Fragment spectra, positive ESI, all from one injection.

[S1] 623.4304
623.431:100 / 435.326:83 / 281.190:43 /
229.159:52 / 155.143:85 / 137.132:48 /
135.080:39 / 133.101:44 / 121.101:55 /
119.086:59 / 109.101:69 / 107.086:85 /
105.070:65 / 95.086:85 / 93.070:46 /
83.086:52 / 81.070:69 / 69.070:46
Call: Best ion formula, uncertain: C39H59O6+. Confidence 0.59. tR 435 s.
Assigned peaks: 69.070 C5H9+; 81.070 C6H9+; 83.086 C6H11+; 93.070 C7H9+; 95.086 C7H11+; 105.070 C8H9+; 107.086 C8H11+; 109.101 C8H13+; 119.086 C9H11+; 121.101 C9H13+; 133.101 C10H13+; 135.080 C9H11O+; 137.132 C10H17+; 155.143 C10H19O+; 229.159 C16H21O+; 281.190 C20H25O+; 435.326 C30H43O2+ (loss of C9H16O4); 623.431 C39H59O6+ (precursor)

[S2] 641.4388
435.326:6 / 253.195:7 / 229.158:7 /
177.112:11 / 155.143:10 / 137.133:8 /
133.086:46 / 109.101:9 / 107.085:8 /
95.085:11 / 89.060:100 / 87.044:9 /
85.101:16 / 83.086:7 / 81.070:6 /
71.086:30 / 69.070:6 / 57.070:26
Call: Best ion formula, uncertain: C39H61O7+. Another ion of the same compound would help confirm this. Confidence 0.83. tR 435 s.
Assigned peaks: 57.070 C4H9+; 69.070 C5H9+; 71.086 C5H11+; 81.070 C6H9+; 83.086 C6H11+; 85.101 C6H13+; 87.044 C4H7O2+; 95.085 C7H11+; 107.085 C8H11+; 109.101 C8H13+; 137.133 C10H17+; 155.143 C10H19O+; 229.158 C16H21O+; 253.195 C19H25+; 435.326 C30H43O2+

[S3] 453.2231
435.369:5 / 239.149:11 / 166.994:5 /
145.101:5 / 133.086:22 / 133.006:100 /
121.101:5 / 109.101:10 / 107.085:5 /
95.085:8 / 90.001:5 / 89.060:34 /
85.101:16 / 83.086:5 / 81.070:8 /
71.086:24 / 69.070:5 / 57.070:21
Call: By mass alone: 133.086 C6H13O3+, 109.101 C8H13+, 95.085 C7H11+, 89.060 C4H9O2+, 85.101 C6H13+, 81.070 C6H9+, 71.086 C5H11+, 69.070 C5H9+. Often a marker: 133.086 (polyethylene glycol unit), 89.060 (polyethylene glycol unit); isomers are possible. tR 442 s.

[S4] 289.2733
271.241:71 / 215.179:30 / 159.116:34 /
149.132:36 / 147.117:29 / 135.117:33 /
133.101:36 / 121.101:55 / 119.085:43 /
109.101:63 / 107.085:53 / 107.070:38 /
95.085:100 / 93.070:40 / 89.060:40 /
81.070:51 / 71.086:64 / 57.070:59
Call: Likely formula C17H36O3 ([M+H]+, ion C17H37O3+). A better scan would help confirm this. Confidence 0.93. tR 450 s.
Structure candidates for C17H36O3 [M+H]+, most likely first: 2-(2-tridecoxyethoxy)ethanol, CCCCCCCCCCCCCOCCOCCO: 0.29; 2-[2-(11-methyldodecoxy)ethoxy]ethanol, CC(C)CCCCCCCCCCOCCOCCO: 0.04; none of these: 0.67
Assigned peaks: 57.070 C4H9+; 71.086 C5H11+; 81.070 C6H9+; 93.070 C7H9+ (loss of C10H28O3); 95.085 C7H11+ (loss of C10H26O3); 107.070 C4H11O3+ (loss of C13H26); 107.085 C8H11+ (loss of C9H26O3); 109.101 C8H13+ (loss of C9H24O3); 121.101 C9H13+ (loss of C8H24O3); 135.117 C10H15+ (loss of C7H22O3); 149.132 C11H17+ (loss of C6H20O3)

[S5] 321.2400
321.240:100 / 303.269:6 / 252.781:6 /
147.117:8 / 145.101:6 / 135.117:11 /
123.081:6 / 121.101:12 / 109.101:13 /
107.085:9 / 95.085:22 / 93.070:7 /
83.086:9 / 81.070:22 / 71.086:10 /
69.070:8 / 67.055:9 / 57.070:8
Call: Best ion formula, uncertain: C18H34NaO3+. Confidence 0.55. tR 452 s.
Assigned peaks: 57.070 C4H9+; 67.055 C5H7+; 69.070 C5H9+; 71.086 C5H11+; 81.070 C6H9+; 83.086 C6H11+; 93.070 C7H9+; 95.085 C7H11+; 107.085 C8H11+; 109.101 C8H13+; 121.101 C9H13+; 123.081 C8H11O+ (loss of C10H23NaO2); 135.117 C10H15+ (loss of C8H19NaO3); 145.101 C11H13+ (loss of C7H21NaO3); 147.117 C11H15+ (loss of C7H19NaO3); 321.240 C18H34NaO3+ (precursor)

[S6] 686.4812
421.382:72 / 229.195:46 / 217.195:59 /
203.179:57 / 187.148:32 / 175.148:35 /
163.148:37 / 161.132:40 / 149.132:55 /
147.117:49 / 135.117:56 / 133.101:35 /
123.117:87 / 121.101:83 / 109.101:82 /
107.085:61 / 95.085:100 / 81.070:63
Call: By mass alone: 163.148 C12H19+, 161.132 C12H17+, 149.132 C11H17+, 147.117 C11H15+, 135.117 C10H15+, 133.101 C10H13+, 123.117 C9H15+, 121.101 C9H13+, 109.101 C8H13+, 107.085 C8H11+, 95.085 C7H11+, 81.070 C6H9+. tR 459 s.

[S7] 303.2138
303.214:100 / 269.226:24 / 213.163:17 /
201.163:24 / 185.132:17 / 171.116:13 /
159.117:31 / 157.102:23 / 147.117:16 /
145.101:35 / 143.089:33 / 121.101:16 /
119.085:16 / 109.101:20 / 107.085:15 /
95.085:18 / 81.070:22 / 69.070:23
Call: Mass differences fit H2S to 269.226. Formula candidates: C20H31S+ (95% of fragment height). If C20H31S+: fragments: 269.226 C20H29+, 213.163 C16H21+, 201.163 C15H21+, 185.132 C14H17+, 171.116 C13H15+, 159.117 C12H15+, 157.102 C12H13+, 147.117 C11H15+, 145.101 C11H13+, 143.089 C8H15S+, 121.101 C9H13+, 119.085 C9H11+, 109.101 C8H13+, 107.085 C8H11+, 95.085 C7H11+, 81.070 C6H9+, 69.070 C5H9+. tR 468 s.

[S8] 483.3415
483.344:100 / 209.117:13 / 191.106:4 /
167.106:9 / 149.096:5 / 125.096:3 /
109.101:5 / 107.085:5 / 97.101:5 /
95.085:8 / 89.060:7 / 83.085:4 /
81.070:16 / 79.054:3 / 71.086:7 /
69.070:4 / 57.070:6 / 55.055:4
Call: Best ion formula, uncertain: C26H47N2O6+. The call may need more than this one scan. Confidence 0.57. tR 469 s.
Structure candidates for C26H43NO6 [M+NH4]+, most likely first: glycohyocholic acid, CC(CCC(=O)NCC(=O)O)C1CCC2C3C(O)C(O)C4CC(O)CCC4(C)C3CCC12C: 0.08; CC(CCC(=O)NCC(=O)O)C1CCC2C3(O)CCC4CC(O)CCC4(C)C3CC(O)C12C: 0.04; glycocholic acid, CC(CCC(=O)NCC(=O)O)C1CCC2C3C(O)CC4CC(O)CCC4(C)C3CC(O)C12C: 0.03; none of these: 0.85
Assigned peaks: 55.055 C4H7+; 57.070 C4H9+; 69.070 C5H9+; 71.086 C5H11+; 79.054 C6H7+; 81.070 C6H9+; 83.085 C6H11+; 95.085 C7H11+; 97.101 C7H13+; 107.085 C8H11+; 109.101 C8H13+; 125.096 C8H13O+; 149.096 C10H13O+; 167.106 C10H15O2+; 191.106 C12H15O2+; 209.117 C12H17O3+; 483.344 C26H47N2O6+ (precursor)

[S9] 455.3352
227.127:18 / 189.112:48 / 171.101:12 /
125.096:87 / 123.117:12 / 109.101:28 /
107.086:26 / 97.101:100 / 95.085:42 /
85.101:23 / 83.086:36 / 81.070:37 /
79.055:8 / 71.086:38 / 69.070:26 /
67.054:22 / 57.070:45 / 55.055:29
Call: By mass alone: 171.101 C9H15O3+, 125.096 C8H13O+, 123.117 C9H15+, 109.101 C8H13+, 107.086 C8H11+, 97.101 C7H13+, 95.085 C7H11+, 85.101 C6H13+, 83.086 C6H11+, 81.070 C6H9+, 79.055 C6H7+, 71.086 C5H11+, 69.070 C5H9+, 67.054 C5H7+. Formula candidates: C26H47O6+ (86% of fragment height). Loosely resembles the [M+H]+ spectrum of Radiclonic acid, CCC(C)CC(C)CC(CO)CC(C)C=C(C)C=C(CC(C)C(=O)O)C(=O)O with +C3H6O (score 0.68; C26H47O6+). tR 473 s.

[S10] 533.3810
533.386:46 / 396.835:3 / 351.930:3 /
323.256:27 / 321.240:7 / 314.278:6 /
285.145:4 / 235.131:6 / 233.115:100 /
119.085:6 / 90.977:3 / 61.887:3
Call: Best ion formula, uncertain: C30H54NaO6+. Confidence 0.53. tR 474 s.
Assigned peaks: 119.085 C9H11+; 233.115 C12H18NaO3+; 235.131 C12H20NaO3+; 321.240 C18H34NaO3+; 323.256 C18H36NaO3+; 533.386 C30H54NaO6+ (precursor)

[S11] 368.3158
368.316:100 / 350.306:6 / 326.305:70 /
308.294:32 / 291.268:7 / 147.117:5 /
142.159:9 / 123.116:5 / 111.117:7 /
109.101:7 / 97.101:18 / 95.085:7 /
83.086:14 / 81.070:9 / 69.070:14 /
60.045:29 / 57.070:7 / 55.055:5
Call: Best ion formula, uncertain: C22H42NO3+. Confidence 0.81. tR 476 s.
Assigned peaks: 55.055 C4H7+; 57.070 C4H9+; 60.045 C2H6NO+; 69.070 C5H9+; 81.070 C6H9+; 83.086 C6H11+; 95.085 C7H11+; 97.101 C7H13+; 109.101 C8H13+; 111.117 C8H15+; 123.116 C9H15+; 142.159 C9H20N+; 147.117 C11H15+; 291.268 C20H35O+ (loss of C2H7NO2); 308.294 C20H38NO+ (loss of C2H4O2); 326.305 C20H40NO2+ (loss of C2H2O); 350.306 C22H40NO2+ (loss of H2O); 368.316 C22H42NO3+ (precursor)

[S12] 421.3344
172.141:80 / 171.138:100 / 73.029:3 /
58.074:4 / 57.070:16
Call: [M+NH4]+ of C22H42O6; best candidate, uncertain: Triethylene glycol bis(2-ethylhexanoate), CCCCC(CC)C(=O)OCCOCCOCCOC(=O)C(CC)CCCC. What was isolated is the M+1 isotope of that ion. Confidence 0.58. tR 479 s.

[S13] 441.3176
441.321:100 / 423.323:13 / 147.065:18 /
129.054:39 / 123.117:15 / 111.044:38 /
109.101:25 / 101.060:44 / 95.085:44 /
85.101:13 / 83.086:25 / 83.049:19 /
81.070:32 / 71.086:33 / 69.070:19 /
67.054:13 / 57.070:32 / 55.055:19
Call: By mass alone: 147.065 C6H11O4+, 129.054 C6H9O3+, 123.117 C9H15+, 111.044 C6H7O2+, 109.101 C8H13+, 101.060 C5H9O2+, 95.085 C7H11+, 85.101 C6H13+, 83.086 C6H11+, 83.049 C5H7O+, 81.070 C6H9+, 71.086 C5H11+, 69.070 C5H9+, 67.054 C5H7+. tR 483 s.

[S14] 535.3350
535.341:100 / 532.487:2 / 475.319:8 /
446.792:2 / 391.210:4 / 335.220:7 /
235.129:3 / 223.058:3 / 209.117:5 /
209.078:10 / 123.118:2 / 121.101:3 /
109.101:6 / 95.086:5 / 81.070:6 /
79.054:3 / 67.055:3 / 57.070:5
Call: By mass alone: 121.101 C9H13+, 109.101 C8H13+, 95.086 C7H11+, 81.070 C6H9+, 79.054 C6H7+. tR 496 s.

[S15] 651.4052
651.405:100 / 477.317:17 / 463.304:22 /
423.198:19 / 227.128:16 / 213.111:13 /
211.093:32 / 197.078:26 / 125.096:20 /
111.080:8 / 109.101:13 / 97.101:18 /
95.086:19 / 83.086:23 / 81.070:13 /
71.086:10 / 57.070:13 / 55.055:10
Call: By mass alone: 125.096 C8H13O+, 111.080 C7H11O+, 109.101 C8H13+, 97.101 C7H13+, 95.086 C7H11+, 83.086 C6H11+, 81.070 C6H9+. tR 498 s.

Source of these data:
Source given for the study: environmental samples
Acquired on: Q Exactive
Method: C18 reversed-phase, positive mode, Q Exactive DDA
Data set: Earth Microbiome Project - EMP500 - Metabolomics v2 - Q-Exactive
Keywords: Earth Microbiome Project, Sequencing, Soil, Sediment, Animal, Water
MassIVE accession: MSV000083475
